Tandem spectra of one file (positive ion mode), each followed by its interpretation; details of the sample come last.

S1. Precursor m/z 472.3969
472.3983 100 C27H54NO5+ (precursor)
85.0294 22 C4H5O2+
299.2579 21 C18H35O3+
300.2606 6
85.1004 4 C6H13+
313.2692 3
435.2447 3
469.3499 3
470.2914 3
470.3868 3
125.0945 3 C8H13O+
307.3098 3
155.0115 3
301.2445 3
133.1006 3 C10H13+
395.3060 2
131.0851 2 C10H11+
184.0715 2
Assignment: Best ion formula, uncertain: C27H54NO5+. Retention 439 s.

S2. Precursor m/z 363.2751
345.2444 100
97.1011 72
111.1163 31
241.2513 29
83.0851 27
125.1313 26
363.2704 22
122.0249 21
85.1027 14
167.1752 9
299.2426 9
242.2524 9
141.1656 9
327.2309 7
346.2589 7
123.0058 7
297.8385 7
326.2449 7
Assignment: Low-mass fragments fit 125.1313 C9H17+, 111.1163 C8H15+, 97.1011 C7H13+, 83.0851 C6H11+. Retention 410 s.

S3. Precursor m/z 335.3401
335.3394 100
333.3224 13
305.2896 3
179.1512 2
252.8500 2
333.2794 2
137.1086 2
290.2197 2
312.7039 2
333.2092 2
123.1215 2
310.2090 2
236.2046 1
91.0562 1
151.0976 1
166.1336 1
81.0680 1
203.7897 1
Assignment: Best ion formula, uncertain: C22H43N2+. A better scan would help confirm this. Retention 514 s.

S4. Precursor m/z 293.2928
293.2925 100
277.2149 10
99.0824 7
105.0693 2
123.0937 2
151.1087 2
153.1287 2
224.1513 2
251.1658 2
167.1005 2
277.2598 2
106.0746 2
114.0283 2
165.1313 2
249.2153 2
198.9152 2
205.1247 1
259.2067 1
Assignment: Unknown. Retention 468 s.

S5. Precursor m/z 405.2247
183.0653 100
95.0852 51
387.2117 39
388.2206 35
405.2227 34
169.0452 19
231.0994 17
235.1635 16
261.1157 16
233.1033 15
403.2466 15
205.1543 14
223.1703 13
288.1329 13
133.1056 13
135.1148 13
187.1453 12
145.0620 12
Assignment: Best ion formula, uncertain: C23H33O6+. Retention 440 s.

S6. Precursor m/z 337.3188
337.3177 100 C21H41N2O+ (precursor)
319.3086 67 C21H39N2+ (loss of H2O)
137.1057 49 C8H13N2+
320.3112 9
335.3003 8
250.2596 7
138.1157 6
111.1200 4
255.2015 4
118.9225 4
147.1143 3
170.1116 3
250.2278 3
335.2307 3
144.0779 3
251.2493 3 C16H31N2+ (loss of C5H10O)
303.2940 3
317.3425 3
Assignment: C21H41N2O+; most likely C21H40N2O as [M+H]+. No structure assigned. Retention 449 s.
Chance of each structure for C21H40N2O [M+H]+: 18-(4,5-dihydro-1H-imidazol-2-yl)octadec-16-en-2-ol, CC(O)CCCCCCCCCCCCCC=CCC1=NCCN1 0.06; 18-(4,5-dihydro-1H-imidazol-2-yl)octadec-17-en-2-ol, CC(O)CCCCCCCCCCCCCCC=CC1=NCCN1 0.05; 18-(4,5-dihydro-1H-imidazol-2-yl)octadec-17-en-3-ol, CCC(O)CCCCCCCCCCCCCC=CC1=NCCN1 0.03; 18-(4,5-dihydro-1H-imidazol-2-yl)octadec-16-en-3-ol, CCC(O)CCCCCCCCCCCCC=CCC1=NCCN1 0.03; not listed 0.83

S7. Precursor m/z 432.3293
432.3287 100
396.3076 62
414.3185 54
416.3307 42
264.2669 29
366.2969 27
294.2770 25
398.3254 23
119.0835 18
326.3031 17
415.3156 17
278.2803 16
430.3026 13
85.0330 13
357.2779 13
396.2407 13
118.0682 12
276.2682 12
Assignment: Best ion formula, uncertain: C23H46NO6+. Retention 410 s.

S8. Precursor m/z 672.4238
220.0357 100 C7H11NO5P+
304.0775 70 C8H19NO9P+
672.4223 54 C35H63NO9P+ (precursor)
286.0674 37 C8H17NO8P+
268.0564 35 C8H15NO7P+
369.3494 20 C27H45+
221.0378 14
188.0925 10 C8H14NO4+
147.1164 9 C11H15+
269.0620 9
161.1285 8
370.3511 7
152.0672 7
119.0859 6 C9H11+
305.0799 6
287.0739 6
636.4044 6
215.1770 5 C16H23+
Assignment: Best ion formula, uncertain: C35H63NO9P+. Retention 521 s.

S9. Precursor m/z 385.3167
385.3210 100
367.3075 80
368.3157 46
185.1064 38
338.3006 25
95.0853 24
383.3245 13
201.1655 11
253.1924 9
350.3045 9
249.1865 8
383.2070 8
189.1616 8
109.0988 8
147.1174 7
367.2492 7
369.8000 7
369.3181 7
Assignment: Losses from the precursor: H2O to 367.3075. Tentative formulas, best first: C25H41N2O+, score 0.74; C20H41N4O3+, score 0.16. If right, neutral C25H40N2O, [M+H]+. Under C25H41N2O+: assigned ions: 367.3075 C25H39N2+, 253.1924 C19H25+, 189.1616 C14H21+, 185.1064 C12H13N2+, 147.1174 C11H15+, 95.0853 C7H11+. Retention 466 s.

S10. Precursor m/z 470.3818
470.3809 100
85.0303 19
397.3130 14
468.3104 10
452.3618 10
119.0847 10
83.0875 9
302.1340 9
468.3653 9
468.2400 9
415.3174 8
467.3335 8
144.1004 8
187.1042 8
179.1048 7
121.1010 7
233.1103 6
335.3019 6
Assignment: Low-mass fragments fit 121.1010 C9H13+, 119.0847 C9H11+. Retention 411 s.

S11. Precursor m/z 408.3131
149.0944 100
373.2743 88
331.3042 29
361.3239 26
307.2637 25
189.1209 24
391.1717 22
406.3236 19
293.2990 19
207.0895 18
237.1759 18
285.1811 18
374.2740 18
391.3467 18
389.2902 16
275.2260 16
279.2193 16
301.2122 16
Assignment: Losses from the precursor: H2O + NH3 to 373.2743. Retention 427 s.

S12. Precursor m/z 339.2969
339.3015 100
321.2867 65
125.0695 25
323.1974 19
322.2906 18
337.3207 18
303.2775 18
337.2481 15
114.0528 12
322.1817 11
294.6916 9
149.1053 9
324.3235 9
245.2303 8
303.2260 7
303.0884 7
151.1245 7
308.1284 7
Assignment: Losses from the precursor: H2O to 321.2867, 2 H2O to 303.2775. Tentative formulas, best first: C20H39N2O2+, score 0.71. Under C20H39N2O2+: fragment formulas: 321.2867 C20H37N2O+, 303.2775 C20H35N2+, 125.0695 C6H9N2O+. Retention 435 s.

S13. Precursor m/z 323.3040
323.3054 100 C20H39N2O+ (precursor)
305.2938 66 C20H37N2+ (loss of H2O)
306.2944 17
111.0815 11
123.0875 10
161.1305 10 C12H17+
106.8543 9
149.1009 8
195.1480 7 C11H19N2O+
271.2282 7
197.0883 7
266.2821 5 C18H36N+ (loss of C2H3NO)
266.2520 5
81.0698 5 C6H9+
137.0939 5
281.1656 5
320.1076 5
239.0904 4
Assignment: Best ion formula, uncertain: C20H39N2O+. Retention 437 s.
Chance of each structure for C20H38N2O [M+H]+: 17-(4,5-dihydro-1H-imidazol-2-yl)heptadec-9-en-7-ol, CCCCCCC(O)CC=CCCCCCCCC1=NCCN1 0.14; not listed 0.86

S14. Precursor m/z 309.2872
291.2791 100 C19H35N2+ (loss of H2O)
309.2868 82 C19H37N2O+ (precursor)
109.0767 22 C6H9N2+
292.2798 17
307.2640 12
250.2507 10 C17H32N+ (loss of C2H5NO)
137.1339 9
293.2896 7
293.2092 7
95.0838 6
81.0634 5
123.1140 5
241.2263 5 C14H29N2O+ (loss of C5H8)
263.1043 4
Assignment: C19H37N2O+; most likely C19H36N2O as [M+H]+. No structure assigned. A better scan would help confirm this. Retention 423 s.

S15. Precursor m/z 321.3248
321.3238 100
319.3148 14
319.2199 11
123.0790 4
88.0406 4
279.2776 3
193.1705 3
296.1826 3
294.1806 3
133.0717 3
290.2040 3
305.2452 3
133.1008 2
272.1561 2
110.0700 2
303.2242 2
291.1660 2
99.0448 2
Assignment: Losses from the precursor: C3H6 to 279.2776. Low-mass fragments fit 99.0448 C5H7O2+. Retention 496 s.

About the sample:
Source: Mus musculus
Acquired on: maXis
Preparation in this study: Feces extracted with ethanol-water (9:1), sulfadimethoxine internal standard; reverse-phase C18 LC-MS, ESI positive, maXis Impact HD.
Material: feces
Method: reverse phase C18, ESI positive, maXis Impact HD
Extract: ethanol-water (9:1)
Time: 5 months
Health: FVB, NASH driven HCC
Treatment: high-fat diet
Antibiotics: none
Strain: FVB
Project: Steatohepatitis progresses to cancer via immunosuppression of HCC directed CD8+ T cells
